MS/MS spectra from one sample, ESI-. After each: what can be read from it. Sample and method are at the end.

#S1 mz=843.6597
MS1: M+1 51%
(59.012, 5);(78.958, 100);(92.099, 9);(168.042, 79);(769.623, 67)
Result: Tentative composition C47H92N2O8P-. Estimated probability 0.82. tR 3.5 min. Energy setting: 32.5.
Fragment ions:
- 168.042 C4H11NO4P-
- 769.623 C44H86N2O6P- (C3H6O2 lost)

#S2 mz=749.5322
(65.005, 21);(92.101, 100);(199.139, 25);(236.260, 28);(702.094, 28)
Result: Tentative composition C43H75NO7P-. The selected precursor is its M+1 isotope peak. tR 3.5 min. Energy setting: 32.5.

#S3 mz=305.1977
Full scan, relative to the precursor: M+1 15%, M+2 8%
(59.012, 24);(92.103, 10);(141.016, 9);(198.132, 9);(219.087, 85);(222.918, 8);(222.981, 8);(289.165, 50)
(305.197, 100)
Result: Formula candidates: C15H29O6- (score 0.24, explains 45%); C16H33OS2- (score 0.19, explains 45%). tR 4.2 min. Energy setting: 32.5.

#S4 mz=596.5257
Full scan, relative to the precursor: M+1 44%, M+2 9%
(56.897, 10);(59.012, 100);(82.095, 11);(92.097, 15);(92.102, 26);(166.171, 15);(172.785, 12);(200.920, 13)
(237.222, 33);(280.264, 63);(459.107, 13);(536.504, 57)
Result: Ion formula C36H70NO5-; adduct and structure open. This scan alone may not settle the call. Some main peaks are unassigned, so the spectrum may be mixed. tR 3.4 min. Energy setting: 32.5.

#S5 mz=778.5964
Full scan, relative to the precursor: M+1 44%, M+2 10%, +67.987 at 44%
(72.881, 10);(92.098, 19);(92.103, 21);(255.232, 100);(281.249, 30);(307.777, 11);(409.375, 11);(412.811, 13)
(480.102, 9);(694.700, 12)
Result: Probably PC O-32:0, C40H82NO7P, as [M+CH3COO]-. tR 3.5 min. Energy setting: 32.5.

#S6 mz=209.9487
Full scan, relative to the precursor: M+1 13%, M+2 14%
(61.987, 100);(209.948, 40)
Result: Likely inorganic or metal-containing ion. Estimated probability 0.65. tR 3.7 min. Energy setting: 32.5.

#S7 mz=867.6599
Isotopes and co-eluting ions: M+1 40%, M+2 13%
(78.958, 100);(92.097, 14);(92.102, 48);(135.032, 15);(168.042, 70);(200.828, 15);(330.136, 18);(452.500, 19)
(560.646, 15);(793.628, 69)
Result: Ion formula C49H92N2O8P-; adduct and structure open. tR 3.5 min. Energy setting: 32.5.

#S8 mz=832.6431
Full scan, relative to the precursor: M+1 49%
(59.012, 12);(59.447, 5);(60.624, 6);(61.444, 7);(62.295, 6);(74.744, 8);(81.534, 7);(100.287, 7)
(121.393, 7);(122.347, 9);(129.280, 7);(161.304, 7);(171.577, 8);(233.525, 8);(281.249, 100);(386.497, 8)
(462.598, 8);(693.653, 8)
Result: Tentative composition C46H91NO9P-. Estimated probability 0.64. tR 3.6 min. Energy setting: 32.5.
Fragment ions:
- 281.249 C18H33O2-

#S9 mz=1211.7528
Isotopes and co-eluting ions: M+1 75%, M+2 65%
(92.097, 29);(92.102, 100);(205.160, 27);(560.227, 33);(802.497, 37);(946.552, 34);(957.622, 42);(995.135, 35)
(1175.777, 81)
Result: Ion formula C73H108ClO12-; adduct and structure open. Another ion of the same compound would help confirm this. Estimated probability 0.98. tR 3.4 min. Energy setting: 32.5.
Fragment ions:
- 205.160 C14H21O-
- 802.497 C43H75ClO11-•
- 946.552 C60H79ClO7-•
- 1175.777 C73H107O12- (HCl lost)

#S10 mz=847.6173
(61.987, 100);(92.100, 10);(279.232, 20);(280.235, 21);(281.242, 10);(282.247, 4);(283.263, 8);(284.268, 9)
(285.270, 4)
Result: Tentative composition C45H88N2O10P-. Another ion of the same compound would help confirm this. Some main peaks are unassigned, so the spectrum may be mixed. The spectrum may be mixed. tR 3.4 min. Energy setting: 32.5.

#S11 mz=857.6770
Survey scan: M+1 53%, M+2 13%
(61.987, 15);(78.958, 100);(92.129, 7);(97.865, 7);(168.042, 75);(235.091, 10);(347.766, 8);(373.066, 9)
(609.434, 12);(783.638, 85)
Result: Ion formula C48H94N2O8P-; adduct and structure open. Estimated probability 0.98. tR 3.5 min. Energy setting: 32.5.
Fragment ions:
- 168.042 C4H11NO4P-
- 783.638 C45H88N2O6P- (C3H6O2 lost)

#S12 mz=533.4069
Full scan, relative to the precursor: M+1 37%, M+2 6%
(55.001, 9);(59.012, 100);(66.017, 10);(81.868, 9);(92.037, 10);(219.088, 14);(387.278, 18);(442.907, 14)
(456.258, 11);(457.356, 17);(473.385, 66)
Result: Tentative composition C30H53N4O4-. This scan alone may not settle the call. Estimated probability 0.81. tR 4.0 min. Energy setting: 32.5.
Fragment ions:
- 92.037 C5H4N2-•
- 219.088 C10H11N4O2-
- 457.356 C29H47NO3-•
- 473.385 C28H49N4O2- (C2H4O2 lost)

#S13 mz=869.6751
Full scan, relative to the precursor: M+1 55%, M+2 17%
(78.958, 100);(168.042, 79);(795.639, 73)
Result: Ion formula C49H94N2O8P-; adduct and structure open. tR 3.5 min. Energy setting: 32.5.

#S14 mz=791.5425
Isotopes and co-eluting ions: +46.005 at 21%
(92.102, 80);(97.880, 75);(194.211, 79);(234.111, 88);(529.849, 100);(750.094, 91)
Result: Tentative composition C45H77NO8P-. The selected precursor is its M+1 isotope peak. tR 3.5 min. Energy setting: 32.5.

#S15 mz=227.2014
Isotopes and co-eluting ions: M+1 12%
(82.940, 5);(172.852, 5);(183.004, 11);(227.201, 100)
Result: Tentative composition C14H27O2-. tR 4.4 min. Energy setting: 32.5.

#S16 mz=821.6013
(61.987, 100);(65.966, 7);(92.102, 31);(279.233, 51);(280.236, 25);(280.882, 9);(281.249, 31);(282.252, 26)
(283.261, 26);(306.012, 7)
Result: Tentative composition C43H86N2O10P-. Another ion of the same compound would help confirm this. Some main peaks are unassigned, so the spectrum may be mixed. The spectrum may be mixed. tR 3.4 min. Energy setting: 32.5.

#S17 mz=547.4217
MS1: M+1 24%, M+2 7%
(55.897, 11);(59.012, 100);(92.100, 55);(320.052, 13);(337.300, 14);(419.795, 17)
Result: Tentative composition C30H59O8-. This scan alone may not settle the call. Some main peaks are unassigned, so the spectrum may be mixed. tR 3.4 min. Energy setting: 32.5.

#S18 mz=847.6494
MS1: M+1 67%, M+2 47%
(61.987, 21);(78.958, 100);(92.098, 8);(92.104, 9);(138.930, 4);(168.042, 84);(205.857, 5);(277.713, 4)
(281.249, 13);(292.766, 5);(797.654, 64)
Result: Tentative composition C47H93ClN2O6P-. tR 3.6 min. Energy setting: 32.5.

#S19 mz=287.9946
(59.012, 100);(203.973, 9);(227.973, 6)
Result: Formula candidates: C8H8N3O5P2- (score 0.25, explains 65%); C10H8Cl2N3O3- (score 0.16, explains 57%). tR 3.8 min. Energy setting: 32.5.

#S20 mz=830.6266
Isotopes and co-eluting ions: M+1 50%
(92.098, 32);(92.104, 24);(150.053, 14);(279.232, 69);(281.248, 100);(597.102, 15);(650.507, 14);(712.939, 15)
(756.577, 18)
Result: Tentatively the lipid PE O-40:2 (C45H88NO7P, [M+HCOO]-). Estimated probability 0.56. tR 3.5 min. Energy setting: 32.5.
Fragment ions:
- 279.232 C18H31O2-
- 281.248 C18H33O2-

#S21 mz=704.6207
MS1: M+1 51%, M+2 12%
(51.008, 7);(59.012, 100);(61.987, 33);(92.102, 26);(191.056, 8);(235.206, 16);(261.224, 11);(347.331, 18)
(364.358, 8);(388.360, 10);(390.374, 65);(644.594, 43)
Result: Ion formula C44H82NO5-; adduct and structure open. tR 3.6 min. Energy setting: 32.5.

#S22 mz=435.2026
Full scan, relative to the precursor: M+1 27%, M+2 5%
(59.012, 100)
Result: Tentative composition C23H31O8-. Some main peaks are unassigned, so the spectrum may be mixed. tR 4.5 min. Energy setting: 32.5.

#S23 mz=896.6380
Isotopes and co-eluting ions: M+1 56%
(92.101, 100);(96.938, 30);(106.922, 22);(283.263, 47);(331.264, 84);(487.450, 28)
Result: Tentative composition C50H91NO10P-. This scan alone may not settle the call. Estimated probability 0.84. tR 3.5 min. Energy setting: 32.5.
Fragment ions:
- 283.263 C18H35O2-
- 331.264 C22H35O2-
- 487.450 C33H59O2-

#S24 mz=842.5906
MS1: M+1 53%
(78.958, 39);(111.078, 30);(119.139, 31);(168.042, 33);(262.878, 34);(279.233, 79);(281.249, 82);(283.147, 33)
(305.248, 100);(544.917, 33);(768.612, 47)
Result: Tentative composition C46H85NO10P-. tR 3.4 min. Energy setting: 32.5.
Fragment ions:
- 78.958 O3P-
- 168.042 C4H11NO4P-
- 279.233 C18H31O2-
- 283.147 C15H24O3P-
- 305.248 C20H33O2-

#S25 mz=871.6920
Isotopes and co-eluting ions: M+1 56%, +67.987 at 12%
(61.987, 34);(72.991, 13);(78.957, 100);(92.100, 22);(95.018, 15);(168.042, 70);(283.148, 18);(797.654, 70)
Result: Ion formula C49H96N2O8P-; adduct and structure open. tR 3.6 min. Energy setting: 32.5.

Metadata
Organism: Homo sapiens
Acquired on: Thermo Q Exactive Orbitrap
Preparation in this study: 10 million reticulocytes extracted in cold MeOH:MeCN:H2O (5:3:2); UHPLC-MS on Thermo Q Exactive, positive and negative polarity, metabolomics and lipidomics; LipidSearch for lipids.
This injection: extract: MeOH:MeCN:H2O (5:3:2); material: cultured CD34+-derived reticulocytes; method: lipidomics, negative mode
Study: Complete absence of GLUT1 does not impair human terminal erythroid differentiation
